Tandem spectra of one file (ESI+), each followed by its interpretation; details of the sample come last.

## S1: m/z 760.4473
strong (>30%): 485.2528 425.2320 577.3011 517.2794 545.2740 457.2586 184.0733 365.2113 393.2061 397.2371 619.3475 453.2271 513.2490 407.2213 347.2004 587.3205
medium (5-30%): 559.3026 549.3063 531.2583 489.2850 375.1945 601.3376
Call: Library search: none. No formula scored well. Retention 6.2 min.

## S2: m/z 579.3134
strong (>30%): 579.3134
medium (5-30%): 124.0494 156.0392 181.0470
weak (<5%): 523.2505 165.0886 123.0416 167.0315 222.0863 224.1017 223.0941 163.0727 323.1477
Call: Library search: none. Candidate ion formulas, none certain: C29H48NaO10+ (score 0.48, explains 100%). Precursor loses C4H8 to 523.2505. Retention 6.2 min.

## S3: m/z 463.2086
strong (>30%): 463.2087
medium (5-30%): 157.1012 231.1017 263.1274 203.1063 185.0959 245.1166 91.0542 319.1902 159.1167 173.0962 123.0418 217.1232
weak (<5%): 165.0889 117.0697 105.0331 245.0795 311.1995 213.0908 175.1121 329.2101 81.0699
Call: Ion formula probably C26H32NaO6+. Another ion of the same compound would help confirm this. Retention 6.2 min.
Fragment ions: 81.0699 C6H9+ | 91.0542 C7H7+ | 105.0331 C7H5O+ | 117.0697 C9H9+ | 123.0418 C5H8NaO2+ | 157.1012 C12H13+ | 159.1167 C12H15+ | 165.0889 C8H14NaO2+ | 173.0962 C12H13O+ | 175.1121 C12H15O+ | 185.0959 C13H13O+ | 203.1063 C13H15O2+ | 213.0908 C14H13O2+ | 217.1232 C14H17O2+ | 231.1017 C14H15O3+ | 245.0795 C12H14NaO4+ | 245.1166 C15H17O3+ | 263.1274 C15H19O4+ | 319.1902 C19H27O4+ | 463.2087 C26H32NaO6+ precursor

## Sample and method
Sample origin: Homo sapiens
Mass spectrometer: Q Exactive
Material: tooth powder
Method: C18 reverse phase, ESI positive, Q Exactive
Clinical group: no disease reported
Extract: methanol-water (1:1)
Data set: phase2 1000 teeth
